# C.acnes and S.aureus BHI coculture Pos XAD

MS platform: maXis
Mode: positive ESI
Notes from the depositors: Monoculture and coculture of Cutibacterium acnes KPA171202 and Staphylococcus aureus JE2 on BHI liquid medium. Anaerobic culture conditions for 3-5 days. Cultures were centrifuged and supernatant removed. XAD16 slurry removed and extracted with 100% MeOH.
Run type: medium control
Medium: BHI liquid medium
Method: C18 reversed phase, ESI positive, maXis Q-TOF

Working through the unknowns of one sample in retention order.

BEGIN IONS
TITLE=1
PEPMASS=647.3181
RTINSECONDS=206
199.1063 4
213.0881 4
227.1110 8 C8H19O7+
229.1549 11 C11H21N2O3+
244.1396 25 C9H18N5O3+
245.1457 4
255.1081 7
272.1355 12 C10H18N5O4+
329.1935 3
355.1708 6
453.2054 4
470.2369 12
556.2936 6 C25H42N5O9+ (loss of CH5N3S)
557.2912 4
566.2918 15
567.2933 4
583.3180 100
584.3228 26
585.3286 7
630.2956 5
632.2972 4
647.3182 67 C26H47N8O9S+ (precursor)
END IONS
Tentative composition C26H47N8O9S+.

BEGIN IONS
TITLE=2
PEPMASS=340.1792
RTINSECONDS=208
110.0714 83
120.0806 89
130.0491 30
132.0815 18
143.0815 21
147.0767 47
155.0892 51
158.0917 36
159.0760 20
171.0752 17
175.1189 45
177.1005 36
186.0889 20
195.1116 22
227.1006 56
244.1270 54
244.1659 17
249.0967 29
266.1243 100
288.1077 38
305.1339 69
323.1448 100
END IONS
Fragments with one fitting formula: 130.0491 C5H8NO3+, 120.0806 C8H10N+.

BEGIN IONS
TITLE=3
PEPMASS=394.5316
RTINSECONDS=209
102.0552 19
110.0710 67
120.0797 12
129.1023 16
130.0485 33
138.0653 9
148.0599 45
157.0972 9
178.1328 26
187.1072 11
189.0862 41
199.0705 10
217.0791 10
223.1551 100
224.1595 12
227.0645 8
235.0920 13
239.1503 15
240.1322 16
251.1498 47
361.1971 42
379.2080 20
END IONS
Fragments with one fitting formula: 138.0653 C6H8N3O+, 129.1023 C6H13N2O+, 120.0797 C8H10N+, 102.0552 C4H8NO2+.

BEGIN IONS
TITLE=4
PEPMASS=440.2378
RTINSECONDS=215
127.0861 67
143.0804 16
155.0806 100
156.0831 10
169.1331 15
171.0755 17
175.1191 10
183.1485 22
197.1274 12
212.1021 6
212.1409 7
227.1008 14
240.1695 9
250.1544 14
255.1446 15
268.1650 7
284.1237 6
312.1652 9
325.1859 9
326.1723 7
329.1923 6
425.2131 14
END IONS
Fragments with one fitting formula: 171.0755 C7H11N2O3+, 143.0804 C6H11N2O2+. Tentative formulas, best first: C21H34N3O7+ (96% of fragment height).

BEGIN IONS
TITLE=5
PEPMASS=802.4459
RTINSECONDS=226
147.0744 4
183.1489 3
227.0994 3
233.1288 4 C13H17N2O2+
244.1279 100 C10H18N3O4+
245.1314 10
261.1209 9
281.1917 4
299.2052 14
396.2535 4
407.1900 6
504.2446 26
505.2471 7
531.3271 4
559.3245 15
560.3258 7
603.3151 4
802.4470 43 C38H60N9O10+ (precursor)
END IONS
[M+H]+ of C38H59N9O10; a weak lead is CC(NC(=O)C(N)CCCCN)C(=O)NC(C(=O)N1CCCC1C(=O)NC(Cc1ccc(O)cc1)C(=O)N1CCCC1C(=O)NC(CCC(N)=O)C(=O)O)C(C)C or something close to it.
Chance of each structure for C38H59N9O10 [M+H]+: CC(NC(=O)C(N)CCCCN)C(=O)NC(C(=O)N1CCCC1C(=O)NC(Cc1ccc(O)cc1)C(=O)N1CCCC1C(=O)NC(CCC(N)=O)C(=O)O)C(C)C: 0.52; CC(N)C(=O)NC(CCCCN)C(=O)NC(C(=O)N1CCCC1C(=O)NC(Cc1ccc(O)cc1)C(=O)N1CCCC1C(=O)NC(CCC(N)=O)C(=O)O)C(C)C (in silico): 0.04; something else: 0.44

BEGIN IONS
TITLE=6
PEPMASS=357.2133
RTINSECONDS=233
110.0719 41
115.0854 22 C5H11N2O+
120.0802 25 C8H10N+
129.1017 68 C6H13N2O+
130.0495 16 C5H8NO3+
136.0736 15 C6H8N4+•
148.0605 18 C5H10NO4+
155.0809 14 C7H11N2O2+
183.1486 18 C10H19N2O+
197.1278 18 C10H17N2O2+
198.1215 29
199.1085 16
210.1607 15
217.1336 16 C13H17N2O+
226.1175 100 C10H16N3O3+
226.1539 14 C11H20N3O2+
227.1051 15
228.1708 19 C11H22N3O2+
244.1637 46 C11H22N3O3+
253.1684 15
339.2038 15
342.2496 13
END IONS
C16H29N4O5+; most likely C16H28N4O5 as [M+H]+. No structure assigned.

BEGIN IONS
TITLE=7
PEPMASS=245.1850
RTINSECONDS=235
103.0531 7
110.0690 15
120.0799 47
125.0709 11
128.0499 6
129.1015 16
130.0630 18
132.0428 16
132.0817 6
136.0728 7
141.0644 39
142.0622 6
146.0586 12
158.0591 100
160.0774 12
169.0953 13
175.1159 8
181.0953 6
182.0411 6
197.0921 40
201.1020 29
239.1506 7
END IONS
No annotation.

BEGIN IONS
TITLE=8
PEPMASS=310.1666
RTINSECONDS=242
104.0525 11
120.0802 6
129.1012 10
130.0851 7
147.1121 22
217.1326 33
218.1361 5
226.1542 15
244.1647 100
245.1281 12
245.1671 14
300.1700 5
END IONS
Fragments with one fitting formula: 120.0802 C8H10N+.

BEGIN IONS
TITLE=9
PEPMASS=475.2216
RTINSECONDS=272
110.0710 15 C5H8N3+
116.0694 14 C5H10NO2+
120.0802 15 C8H10N+
136.0754 14 C8H10NO+
155.0819 11 C7H11N2O2+
166.0851 12 C9H12NO2+
171.0753 22 C7H11N2O3+
171.1117 18 C8H15N2O2+
181.0976 11 C9H13N2O2+
183.1470 16
197.1271 20 C10H17N2O2+
199.1050 20
201.1199 12
215.1380 84 C10H19N2O3+
217.1337 13 C13H17N2O+
219.0779 25 C8H15N2O3S+
229.1542 100 C11H21N2O3+
231.1681 12 C11H23N2O3+
243.1344 52 C11H19N2O4+
244.1329 12 C15H18NO2+
263.1406 11
267.1363 12
END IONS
Tentative composition C20H35N4O7S+.

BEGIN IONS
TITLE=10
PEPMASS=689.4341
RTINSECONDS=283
110.0709 12 C5H8N3+
183.1481 20 C10H19N2O+
211.1435 33 C11H19N2O2+
217.1333 9 C13H17N2O+
221.1028 7 C10H13N4O2+
223.1542 33
229.1539 100 C11H21N2O3+
230.1567 11
245.1262 9
249.0970 22
251.1496 44
252.1509 6
263.1027 5
326.2053 13 C16H28N3O4+
344.1805 13
360.1898 6
362.1815 22 C17H24N5O4+
439.2910 17
459.2343 10
461.2854 12
572.3196 10
689.4335 16 C34H57N8O7+ (precursor)
END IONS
C34H57N8O7+; most likely C34H56N8O7 as [M+H]+. No structure assigned.
Chance of each structure for C34H56N8O7 [M+H]+: CC(C)CC(NC(=O)C1CCCN1C(=O)C(CC(C)C)NC(=O)C1CCCN1C(=O)C(CC(C)C)NC(=O)C(N)Cc1cnc[nH]1)C(=O)O: 0.28; something else: 0.72

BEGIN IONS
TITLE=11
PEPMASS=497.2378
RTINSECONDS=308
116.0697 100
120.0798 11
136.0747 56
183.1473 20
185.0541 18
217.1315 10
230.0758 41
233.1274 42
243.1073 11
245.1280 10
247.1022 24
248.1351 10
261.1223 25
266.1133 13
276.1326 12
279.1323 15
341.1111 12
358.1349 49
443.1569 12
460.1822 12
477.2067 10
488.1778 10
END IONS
Fragments with one fitting formula: 120.0798 C8H10N+, 116.0697 C5H10NO2+.

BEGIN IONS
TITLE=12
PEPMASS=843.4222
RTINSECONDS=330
169.1323 1 C9H17N2O+
215.1391 1
229.1546 1
230.1126 1
244.1279 1
245.1109 1
344.1836 1
437.2012 1
438.2064 1
504.2755 1
583.3207 1
603.3474 7
604.3505 2
744.3558 6
745.3565 2
843.4219 100 C38H60N8NaO12+ (precursor)
END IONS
C38H60N8NaO12+; most likely C38H60N8O12 as [M+Na]+. No structure assigned. Another ion of the same compound would help confirm this.

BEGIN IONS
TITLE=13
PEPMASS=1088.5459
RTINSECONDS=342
230.1127 12
233.1276 22 C13H17N2O2+
244.1291 7
261.1231 50 C14H17N2O3+
262.1198 8
279.1343 7
325.1526 12
342.1754 13
344.1790 9
376.1870 74
377.1891 11
453.2098 59
454.2134 15
489.2684 14
572.2759 11
573.2917 8
583.2482 7
583.3174 8
600.2773 100
601.2766 35
713.3621 45
714.3693 22
END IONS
Tentative composition C53H74N11O14+.

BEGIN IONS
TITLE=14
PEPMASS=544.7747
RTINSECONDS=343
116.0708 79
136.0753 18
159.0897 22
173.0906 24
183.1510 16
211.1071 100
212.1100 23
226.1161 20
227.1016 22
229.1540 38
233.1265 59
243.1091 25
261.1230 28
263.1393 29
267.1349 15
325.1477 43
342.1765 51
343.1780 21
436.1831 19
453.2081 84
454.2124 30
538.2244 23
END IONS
Fragments with one fitting formula: 116.0708 C5H10NO2+.

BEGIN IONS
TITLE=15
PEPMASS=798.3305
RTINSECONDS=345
203.1003 3
211.1407 2
229.1557 4 C14H22NaO+
230.1125 3
233.1269 2 C13H17N2O2+
244.1277 2
245.1144 2
261.1218 3 C14H17N2O3+
362.1265 2
372.1518 2
376.1843 3
411.1841 3
433.1715 2
459.1837 16
460.1870 5
469.1758 2
711.2940 6
712.3112 2
736.3351 2
780.3118 4 C35H47N7NaO12+ (loss of H2O)
781.3134 2
798.3279 100 C35H49N7NaO13+ (precursor)
END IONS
C35H49N7NaO13+; most likely C35H49N7O13 as [M+Na]+. No structure assigned. Another ion of the same compound would help confirm this.

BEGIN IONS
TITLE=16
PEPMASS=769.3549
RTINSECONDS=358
183.1472 2
185.0918 2 C8H13N2O3+
197.1304 2
212.0996 3
213.0884 2
213.1084 2
229.1534 22 C11H21N2O3+
230.1108 2 C7H17N3NaO4+
230.1585 4
244.1278 3 C10H18N3O4+
247.1095 3
309.1486 2
343.1970 2
398.1597 2
440.2462 4
509.2459 2
534.2188 2
626.2950 5
627.2970 3
672.2947 12 C34H43N5NaO8+ (loss of C5H7NO)
673.3039 4 C36H46N2NaO9+ (loss of C3H4N4)
769.3531 100 C39H50N6NaO9+ (precursor)
END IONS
Tentative composition C39H50N6NaO9+. Another ion of the same compound would help confirm this.

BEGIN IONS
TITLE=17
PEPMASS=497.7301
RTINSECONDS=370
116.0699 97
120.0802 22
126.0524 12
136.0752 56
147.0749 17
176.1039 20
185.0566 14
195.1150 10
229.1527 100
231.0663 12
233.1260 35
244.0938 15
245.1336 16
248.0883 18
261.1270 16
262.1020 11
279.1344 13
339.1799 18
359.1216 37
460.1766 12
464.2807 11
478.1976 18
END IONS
Fragments with one fitting formula: 120.0802 C8H10N+, 116.0699 C5H10NO2+.

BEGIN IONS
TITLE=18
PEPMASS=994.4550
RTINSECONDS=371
215.1415 10 C15H19O+
229.1516 13
233.1283 21 C13H17N2O2+
244.0949 10
244.1283 9
245.1174 13 C15H17O3+
261.1231 57 C14H17N2O3+
359.1190 15
376.1865 100
377.1905 18
461.1695 12
489.2726 26
506.1847 11
591.2678 16
592.2761 15
601.2548 9
602.2457 9
619.2715 52
620.2697 19
879.3859 11
880.3886 11
994.4548 18 C47H64N9O15+ (precursor)
END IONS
Tentative composition C47H64N9O15+.

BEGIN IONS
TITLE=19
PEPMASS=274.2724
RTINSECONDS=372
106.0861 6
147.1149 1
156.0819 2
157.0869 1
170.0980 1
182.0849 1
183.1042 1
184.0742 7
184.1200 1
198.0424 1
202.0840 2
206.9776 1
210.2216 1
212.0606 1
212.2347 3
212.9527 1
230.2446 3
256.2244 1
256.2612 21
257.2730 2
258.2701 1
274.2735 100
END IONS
Neutral losses: H2O to 256.2612. Fragments with one fitting formula: 106.0861 C4H12NO2+.

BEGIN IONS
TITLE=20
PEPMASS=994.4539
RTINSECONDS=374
215.1397 14 C10H19N2O3+
229.1568 10
233.1293 32
244.0901 10
244.1298 12
261.1211 52
262.1270 14
279.1336 13
359.1238 21
376.1853 100
377.1842 15
478.1924 16
489.2686 18
506.1893 27
507.1946 9
509.2427 11
591.2844 16
619.2703 74
620.2806 10
879.3749 11 C43H55N6O14+
880.3854 9
994.4446 19 C47H64N9O15+ (precursor)
END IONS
Tentative composition C47H64N9O15+.

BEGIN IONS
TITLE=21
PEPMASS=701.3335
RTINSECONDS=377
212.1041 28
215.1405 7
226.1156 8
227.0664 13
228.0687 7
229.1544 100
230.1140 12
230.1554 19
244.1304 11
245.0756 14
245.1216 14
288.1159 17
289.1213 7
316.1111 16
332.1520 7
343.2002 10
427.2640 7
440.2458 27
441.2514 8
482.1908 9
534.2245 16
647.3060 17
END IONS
No confident match or formula.

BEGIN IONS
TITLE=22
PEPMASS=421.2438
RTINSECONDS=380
151.1229 52 C9H15N2+
152.1245 6
179.1167 25 C10H15N2O+
207.1121 100 C11H15N2O2+
208.1155 18
215.1400 28 C13H17N3+•
216.1385 6 C14H18NO+
END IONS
C21H33N4O5+; most likely C21H32N4O5 as [M+H]+. No structure assigned. Likely class: Carboxylic acids and derivatives.
